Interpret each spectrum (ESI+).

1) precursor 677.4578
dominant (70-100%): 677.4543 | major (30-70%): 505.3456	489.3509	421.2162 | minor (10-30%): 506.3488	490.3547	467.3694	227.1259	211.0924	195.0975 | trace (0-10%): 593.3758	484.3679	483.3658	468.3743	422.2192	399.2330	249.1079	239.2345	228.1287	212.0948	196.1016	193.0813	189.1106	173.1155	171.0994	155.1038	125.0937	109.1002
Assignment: Best ion formula, uncertain: C37H66NaO9+. tR 11.3 min.
Fragment ions: 109.1002 C8H13+; 173.1155 C9H17O3+; 189.1106 C9H17O4+; 195.0975 C9H16NaO3+; 211.0924 C9H16NaO4+; 227.1259 C12H19O4+; 249.1079 C12H18NaO4+; 399.2330 C19H36NaO7+; 421.2162 C21H34NaO7+; 467.3694 C28H51O5+; 483.3658 C28H51O6+; 489.3509 C28H50NaO5+; 505.3456 C28H50NaO6+; 677.4543 precursor

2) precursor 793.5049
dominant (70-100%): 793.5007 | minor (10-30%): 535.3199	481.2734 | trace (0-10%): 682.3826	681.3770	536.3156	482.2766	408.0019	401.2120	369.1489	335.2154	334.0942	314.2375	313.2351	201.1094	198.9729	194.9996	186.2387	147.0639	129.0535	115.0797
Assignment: Best ion formula, uncertain: C42H74NaO12+. tR 11.4 min.
Structure candidates for C42H74O12 [M+Na]+, most likely first: CCCCC(CC)COC(=O)CCCCC(=O)OCC(C)COC(=O)CCCCC(=O)OCC(C)COC(=O)CCCCC(=O)OCC(CC)CCCC (in silico) (11%); other (89%)
Fragment ions: 313.2351 C18H33O4+; 369.1489 C16H26NaO8+; 401.2120 C18H34NaO8+; 481.2734 C24H42NaO8+; 535.3199 C28H48NaO8+; 681.3770 C34H58NaO12+; 793.5007 precursor

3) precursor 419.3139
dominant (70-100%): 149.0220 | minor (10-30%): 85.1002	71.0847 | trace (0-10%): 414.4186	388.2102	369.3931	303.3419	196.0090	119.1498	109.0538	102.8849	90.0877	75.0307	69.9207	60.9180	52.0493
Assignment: Likely Diisononyl phthalate, CC(C)CCCCCCOC(=O)c1ccccc1C(=O)OCCCCCCC(C)C or a close isomer (C26H42O4, [M+H]+). A better scan would help confirm this. tR 11.5 min.
Structure candidates for C26H42O4 [M+H]+, most likely first: Diisononyl phthalate, CC(C)CCCCCCOC(=O)c1ccccc1C(=O)OCCCCCCC(C)C (41%); Maxacalcitol, C=C1C(=CC=C2CCCC3(C)C2CCC3C(C)OCCC(C)(C)O)CC(O)CC1O (7%); Bis(3,5,5-trimethylhexyl) phthalate, CC(CCOC(=O)c1ccccc1C(=O)OCCC(C)CC(C)(C)C)CC(C)(C)C (5%); Dinonyl phthalate, CCCCCCCCCOC(=O)c1ccccc1C(=O)OCCCCCCCCC (5%); 2-(16-methylheptadecoxycarbonyl)benzoic acid, CC(C)CCCCCCCCCCCCCCCOC(=O)c1ccccc1C(=O)O (3%); other (39%)
Fragment ions: 71.0847 C5H11+; 85.1002 C6H13+; 149.0220 C8H5O3+

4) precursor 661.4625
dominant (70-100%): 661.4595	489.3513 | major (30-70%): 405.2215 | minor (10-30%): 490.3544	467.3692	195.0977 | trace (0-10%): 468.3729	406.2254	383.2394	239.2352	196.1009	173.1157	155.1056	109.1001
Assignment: Best ion formula, uncertain: C37H66NaO8+. tR 11.7 min.
Fragment ions: 109.1001 C8H13+; 173.1157 C9H17O3+; 195.0977 C9H16NaO3+; 383.2394 C21H35O6+; 405.2215 C21H34NaO6+; 467.3692 C28H51O5+; 489.3513 C28H50NaO5+; 661.4595 precursor

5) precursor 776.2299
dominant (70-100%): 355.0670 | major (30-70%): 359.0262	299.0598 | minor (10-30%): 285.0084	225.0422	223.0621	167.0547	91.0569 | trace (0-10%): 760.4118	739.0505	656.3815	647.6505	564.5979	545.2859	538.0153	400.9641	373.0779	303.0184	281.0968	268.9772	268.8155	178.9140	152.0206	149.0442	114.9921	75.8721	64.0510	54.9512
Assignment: Likely siloxane background ion. tR 11.7 min.

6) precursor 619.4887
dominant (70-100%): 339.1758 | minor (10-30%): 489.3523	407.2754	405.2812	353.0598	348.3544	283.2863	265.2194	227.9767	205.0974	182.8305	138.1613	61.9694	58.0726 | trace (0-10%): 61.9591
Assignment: Best ion formula, uncertain: C36H68NaO6+. tR 11.8 min.

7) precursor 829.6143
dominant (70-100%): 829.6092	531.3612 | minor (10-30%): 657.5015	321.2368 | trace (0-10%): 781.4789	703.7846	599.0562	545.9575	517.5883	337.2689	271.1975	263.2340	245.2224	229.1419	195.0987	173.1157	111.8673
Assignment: Best ion formula, uncertain: C48H86NaO9+. tR 11.8 min.
Fragment ions: 229.1419 C12H21O4+; 321.2368 C18H34NaO3+; 337.2689 C19H38NaO3+; 531.3612 C30H52NaO6+; 657.5015 C39H70NaO6+; 829.6092 precursor

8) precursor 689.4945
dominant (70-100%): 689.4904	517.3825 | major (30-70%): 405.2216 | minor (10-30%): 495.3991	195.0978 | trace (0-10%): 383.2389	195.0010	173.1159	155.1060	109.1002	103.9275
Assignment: Best ion formula, uncertain: C39H70NaO8+. tR 12.3 min.
Fragment ions: 109.1002 C8H13+; 173.1159 C9H17O3+; 195.0978 C9H16NaO3+; 383.2389 C21H35O6+; 405.2216 C21H34NaO6+; 517.3825 C30H54NaO5+; 689.4904 precursor

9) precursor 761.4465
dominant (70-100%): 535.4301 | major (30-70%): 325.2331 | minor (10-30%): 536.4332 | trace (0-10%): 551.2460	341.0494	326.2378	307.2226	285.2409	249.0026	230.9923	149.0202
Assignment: A weak lead: SQDG 28:0, C37H70O12S, [M+Na]+. tR 12.6 min.
Fragment ions: 230.9923 C6H8NaO6S+; 249.0026 C6H10NaO7S+; 285.2409 C17H33O3+; 307.2226 C17H32NaO3+; 325.2331 C17H34NaO4+

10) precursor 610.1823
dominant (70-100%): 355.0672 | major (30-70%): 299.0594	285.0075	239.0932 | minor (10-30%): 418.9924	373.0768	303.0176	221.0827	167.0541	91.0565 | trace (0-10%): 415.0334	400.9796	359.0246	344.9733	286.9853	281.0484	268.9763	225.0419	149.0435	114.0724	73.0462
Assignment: Likely siloxane background ion. tR 13.7 min.

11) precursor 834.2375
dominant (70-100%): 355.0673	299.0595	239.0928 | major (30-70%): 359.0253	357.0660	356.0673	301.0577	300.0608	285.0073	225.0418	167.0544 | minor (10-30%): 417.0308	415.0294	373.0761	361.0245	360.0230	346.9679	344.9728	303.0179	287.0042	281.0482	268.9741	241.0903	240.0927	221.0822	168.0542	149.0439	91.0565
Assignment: Low-mass fragments fit 168.0542 C10H6N3+. Formula: undetermined. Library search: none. tR 13.8 min.

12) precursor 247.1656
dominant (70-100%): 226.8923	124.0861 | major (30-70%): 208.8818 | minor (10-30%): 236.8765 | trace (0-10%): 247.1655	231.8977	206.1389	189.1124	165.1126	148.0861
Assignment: Likely inorganic or metal-containing ion. A better scan would help confirm this. tR 13.9 min.

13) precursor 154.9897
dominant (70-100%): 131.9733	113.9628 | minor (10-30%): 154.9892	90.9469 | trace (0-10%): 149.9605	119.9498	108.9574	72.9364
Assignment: Likely inorganic or metal-containing ion. tR 14.0 min.

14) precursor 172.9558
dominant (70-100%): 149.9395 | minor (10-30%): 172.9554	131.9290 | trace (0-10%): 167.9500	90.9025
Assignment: Likely inorganic or metal-containing ion. tR 14.0 min.

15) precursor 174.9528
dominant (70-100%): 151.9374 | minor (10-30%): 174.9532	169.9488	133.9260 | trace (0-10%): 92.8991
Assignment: Likely inorganic or metal-containing ion. tR 14.0 min.

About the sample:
MS platform: LTQ Orbitrap Elite
Study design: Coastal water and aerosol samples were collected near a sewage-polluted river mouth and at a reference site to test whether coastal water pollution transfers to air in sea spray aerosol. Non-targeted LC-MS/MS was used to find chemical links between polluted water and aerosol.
Run type: pooled QC
Project: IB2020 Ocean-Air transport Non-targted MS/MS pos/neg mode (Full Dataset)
